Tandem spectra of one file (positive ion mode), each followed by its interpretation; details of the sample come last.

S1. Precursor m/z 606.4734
STRONG (above 40% of base peak) | 334.2397 [C17H36NO3S+] 352.2502 [C17H38NO4S+]
MEDIUM (10-40%) | 124.0060 [C2H6NO3S+] 570.4531 [C33H64NO4S+ (loss of 2 H2O)]
WEAK (below 10%) | 81.0701 [C6H9+] 95.0857 [C7H11+] 109.1012 [C8H13+] 588.4643 [C33H66NO5S+ (loss of H2O)]
Annotation: C33H68NO6S+; most likely C33H67NO6S as [M+H]+. No structure assigned. Likely class: Fatty Acyls. Confidence 0.86. Observed at 20.6 min.
Structure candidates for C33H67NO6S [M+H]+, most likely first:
- 0.07 CC(C)CCCCCCCCCCCC(O)C(=O)NC(CS(=O)(=O)O)C(O)CCCCCCCCCCCC(C)C (in silico)
- 0.04 CCCCCCCCCCCCCCC(O)C(=O)NC(CS(=O)(=O)O)C(O)CCCCCCCCCCCCCC
- 0.89 not listed

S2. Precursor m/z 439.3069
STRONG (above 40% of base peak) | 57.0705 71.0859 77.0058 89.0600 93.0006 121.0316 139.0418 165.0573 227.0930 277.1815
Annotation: By mass alone: 89.0600 C4H9O2+, 71.0859 C5H11+. Often a marker: 89.0600 (polyethylene glycol unit); isomers are possible. Formula: undetermined. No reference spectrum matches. Observed at 20.5 min.

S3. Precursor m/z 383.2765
STRONG (above 40% of base peak) | 57.0704 [C4H9+ from *C(C)(C)C] 89.0599 121.0645 [C8H9O+] 165.0906 [C10H13O2+]
MEDIUM (10-40%) | 133.0853 147.0800 [C10H11O+] 209.1168 [C12H17O3+ (loss of C10H22O2)] 233.1892 [C16H25O+ from *CCOc1ccc(C(C)(C)CC(C)(C)C)cc1] 271.1522
WEAK (below 10%) | 277.2155 [C18H29O2+ from *CCOCCOc1ccc(C(C)(C)CC(C)(C)C)cc1]
Annotation: [M+H]+ of C22H38O5, probably Triton X-45(n=4), CC(C)(C)CC(C)(C)c1ccc(OCCOCCOCCOCCO)cc1. Confidence 0.77. Observed at 20.5 min.
Structure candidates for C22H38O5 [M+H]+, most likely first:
- 0.77 Triton X-45(n=4), CC(C)(C)CC(C)(C)c1ccc(OCCOCCOCCOCCO)cc1
- 0.23 not listed

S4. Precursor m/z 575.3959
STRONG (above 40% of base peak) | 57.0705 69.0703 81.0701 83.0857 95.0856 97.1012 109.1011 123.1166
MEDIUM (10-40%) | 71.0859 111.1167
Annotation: Tentative composition C30H56NO9+. What was isolated is the M+1 isotope of that ion. Confidence 0.51. Observed at 20.4 min.

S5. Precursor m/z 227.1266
STRONG (above 40% of base peak) | 121.0645 [C8H9O+ (loss of C4H10O3)]
MEDIUM (10-40%) | 89.0598 [C4H9O2+ (loss of C8H10O2)] 93.0698 [C7H9+ (loss of C5H10O4)] 165.0902 [C10H13O2+ (loss of C2H6O2)]
WEAK (below 10%) | 95.0491 [C6H7O+ (loss of C6H12O3)] 113.9636
Annotation: C12H19O4+; most likely C12H18O4 as [M+H]+. No structure assigned. Confidence 0.81. Observed at 20.6 min.
Structure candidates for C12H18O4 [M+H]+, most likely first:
- 0.47 2-[2-(2-phenoxyethoxy)ethoxy]ethanol, OCCOCCOCCOc1ccccc1
- 0.53 not listed

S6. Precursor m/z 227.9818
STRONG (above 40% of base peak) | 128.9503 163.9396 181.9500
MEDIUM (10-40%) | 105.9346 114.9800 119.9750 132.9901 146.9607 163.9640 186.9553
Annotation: Likely inorganic or metal-containing ion. Confidence 0.80. Observed at 20.5 min.

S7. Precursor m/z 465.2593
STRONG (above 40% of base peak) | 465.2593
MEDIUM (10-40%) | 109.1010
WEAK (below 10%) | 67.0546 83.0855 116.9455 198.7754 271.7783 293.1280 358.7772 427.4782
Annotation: The ion is C24H42KO6+. Another ion of the same compound would help confirm this. Observed at 20.5 min.

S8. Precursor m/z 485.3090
STRONG (above 40% of base peak) | 57.0703 [C4H9+] 87.0442 [C4H7O2+] 103.0390 [C4H7O3+] 121.0646 [C8H9O+]
MEDIUM (10-40%) | 89.0600 [C4H9O2+] 131.0699 [C6H11O3+] 135.0803 [C9H11O+] 165.0905 [C10H13O2+] 179.1062 [C11H15O2+] 233.1891 [C16H25O+]
Annotation: Tentatively CCCCCCCCc1ccc(OCCOCCOCCOCCOCCOCC(=O)O)cc1 or a related isomer (C26H44O8, [M+H]+). Confidence 0.51. Observed at 20.5 min.
Structure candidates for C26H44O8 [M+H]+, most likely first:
- 0.30 CC(C)(C)CC(C)(C)c1ccc(OCCOCCOCCOCCOCCOCC(=O)O)cc1
- 0.29 CCCCCCCCc1ccc(OCCOCCOCCOCCOCCOCC(=O)O)cc1
- 0.41 not listed

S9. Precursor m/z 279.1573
STRONG (above 40% of base peak) | 149.0228 [C8H5O3+ (loss of C8H18O)]
MEDIUM (10-40%) | 57.0704 [C4H9+]
Annotation: Tentatively Diisobutyl phthalate, CC(C)COC(=O)c1ccccc1C(=O)OCC(C)C or a related isomer (C16H22O4, [M+H]+). Confidence 0.52. Observed at 20.6 min.
Structure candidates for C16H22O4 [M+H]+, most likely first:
- 0.30 Dibutyl phthalate, CCCCOC(=O)c1ccccc1C(=O)OCCCC
- 0.12 Diisobutyl phthalate, CC(C)COC(=O)c1ccccc1C(=O)OCC(C)C
- 0.04 MEHP, CCCCC(CC)COC(=O)c1ccccc1C(=O)O
- 0.03 Octyl hydrogen phthalate, CCCCCCCCOC(=O)c1ccccc1C(=O)O
- 0.51 not listed

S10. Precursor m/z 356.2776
STRONG (above 40% of base peak) | 57.0704 [C4H9+ from *C(C)(C)C] 89.0598 121.0644 [C8H9O+] 165.0904 [C10H13O2+ (loss of C10H25NO2)] 227.1267 [C12H19O4+ from *c1ccc(OCCOCCOCCO)cc1]
MEDIUM (10-40%) | 133.0858 139.0748 [C8H11O2+]
WEAK (below 10%) | 209.1160
Annotation: [M+NH4]+ of C20H34O4, probably CC(C)(C)CC(C)(C)c1ccc(OCCOCCOCCO)cc1. Likely class: Benzene and substituted derivatives. Confidence 0.72. Observed at 20.6 min.
Structure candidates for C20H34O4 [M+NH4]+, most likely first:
- 0.72 CC(C)(C)CC(C)(C)c1ccc(OCCOCCOCCO)cc1
- 0.28 not listed

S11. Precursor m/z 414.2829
STRONG (above 40% of base peak) | 57.0704 [C4H9+] 87.0442 [C4H7O2+] 103.0389 [C4H7O3+] 221.1165 [C13H17O3+ (loss of C9H23NO3)]
MEDIUM (10-40%) | 133.0641 [C9H9O+] 135.0803 [C9H11O+] 153.0900 [C9H13O2+] 165.0905 [C10H13O2+]
WEAK (below 10%) | 121.0643 [C8H9O+] 179.1062 [C11H15O2+]
Annotation: C22H40NO6+; most likely C22H36O6 as [M+NH4]+. No structure assigned. Confidence 0.85. Observed at 20.6 min.
Structure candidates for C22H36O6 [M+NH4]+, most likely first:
- 0.11 CC(C)(C)CC(C)(C)c1ccc(OCCOCCOCCOCC(=O)O)cc1 (in silico)
- 0.08 2-[2-[2-[2-(4-octylphenoxy)ethoxy]ethoxy]ethoxy]acetic acid, CCCCCCCCc1ccc(OCCOCCOCCOCC(=O)O)cc1
- 0.05 CCCCCC(C)(C)c1ccc(OCCOCCOCCOCC(=O)O)cc1
- 0.76 not listed

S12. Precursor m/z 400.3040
STRONG (above 40% of base peak) | 57.0705 [C4H9+ from *C(C)(C)C] 89.0599 121.0646 [C8H9O+] 133.0854 165.0904 [C10H13O2+] 271.1529 [C14H23O5+ from *c1ccc(OCCOCCOCCOCCO)cc1]
MEDIUM (10-40%) | 66.9086 177.1116 209.1161 [C12H17O3+ (loss of C10H25NO2)]
WEAK (below 10%) | 277.2161
Annotation: [M+NH4]+ of C22H38O5, probably Triton X-45(n=4), CC(C)(C)CC(C)(C)c1ccc(OCCOCCOCCOCCO)cc1. Likely class: Benzene and substituted derivatives. Confidence 0.79. Observed at 20.5 min.
Structure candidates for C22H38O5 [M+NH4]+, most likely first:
- 0.79 Triton X-45(n=4), CC(C)(C)CC(C)(C)c1ccc(OCCOCCOCCOCCO)cc1
- 0.21 not listed

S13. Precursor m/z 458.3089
STRONG (above 40% of base peak) | 57.0704 [C4H9+] 87.0443 [C4H7O2+] 103.0389 [C4H7O3+] 197.1163 [C11H17O3+]
MEDIUM (10-40%) | 121.0646 [C8H9O+] 131.0700 [C6H11O3+] 135.0800 [C9H11O+] 165.0902 [C10H13O2+] 177.0908 [C11H13O2+] 179.1057 [C11H15O2+]
Annotation: C24H44NO7+; most likely C24H40O7 as [M+NH4]+. No structure assigned. Confidence 0.81. Observed at 20.5 min.
Structure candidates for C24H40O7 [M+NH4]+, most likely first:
- 0.12 CC(C)(C)CC(C)(C)c1ccc(OCCOCCOCCOCCOCC(=O)O)cc1 (in silico)
- 0.10 CCCCCC(C)(C)c1ccc(OCCOCCOCCOCCOCC(=O)O)cc1
- 0.78 not listed

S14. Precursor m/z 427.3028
STRONG (above 40% of base peak) | 57.0705 [C4H9+] 89.0599 121.0644 [C8H9O+] 133.0855 165.0902 [C10H13O2+]
MEDIUM (10-40%) | 147.0798 [C10H11O+] 233.1894 [C16H25O+ (loss of C8H18O5)] 277.2154 [C18H29O2+ (loss of C6H14O4)]
WEAK (below 10%) | 177.1120 209.1164 [C12H17O3+]
Annotation: [M+H]+ of C24H42O6; best candidate, uncertain: CC(C)(C)CC(C)(C)c1ccc(OCCOCCOCCOCCOCCO)cc1. Likely class: Benzene and substituted derivatives. Confidence 0.68. Observed at 20.4 min.
Structure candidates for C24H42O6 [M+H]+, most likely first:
- 0.68 CC(C)(C)CC(C)(C)c1ccc(OCCOCCOCCOCCOCCO)cc1
- 0.32 not listed

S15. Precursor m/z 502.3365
STRONG (above 40% of base peak) | 87.0442 [C4H7O2+] 103.0389 [C4H7O3+] 131.0700 [C6H11O3+]
MEDIUM (10-40%) | 57.0704 [C4H9+] 89.0600 [C4H9O2+] 121.0646 [C8H9O+] 165.0908 [C10H13O2+] 179.1059 [C11H15O2+] 241.1422 [C13H21O4+] 277.2151 [C18H29O2+]
Annotation: [M+NH4]+ of C26H44O8; best candidate, uncertain: CC(C)(C)CC(C)(C)c1ccc(OCCOCCOCCOCCOCCOCC(=O)O)cc1. Confidence 0.57. Observed at 20.5 min.
Structure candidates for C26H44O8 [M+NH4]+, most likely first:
- 0.57 CC(C)(C)CC(C)(C)c1ccc(OCCOCCOCCOCCOCCOCC(=O)O)cc1
- 0.12 CCCCCCCCc1ccc(OCCOCCOCCOCCOCCOCC(=O)O)cc1
- 0.03 CCCCCC(C)(C)c1ccc(OCCOCCOCCOCCOCCOCC(=O)O)cc1
- 0.28 not listed

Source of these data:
Organism or sample type: Maribacter aestuarii
Acquired on: Q Exactive Plus
Preparation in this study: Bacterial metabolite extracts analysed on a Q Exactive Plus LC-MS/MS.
Setting: Wadden Sea isolate
Material: bacterial metabolite extract
Data set: microbeMASST submission MPI Bremen
Repository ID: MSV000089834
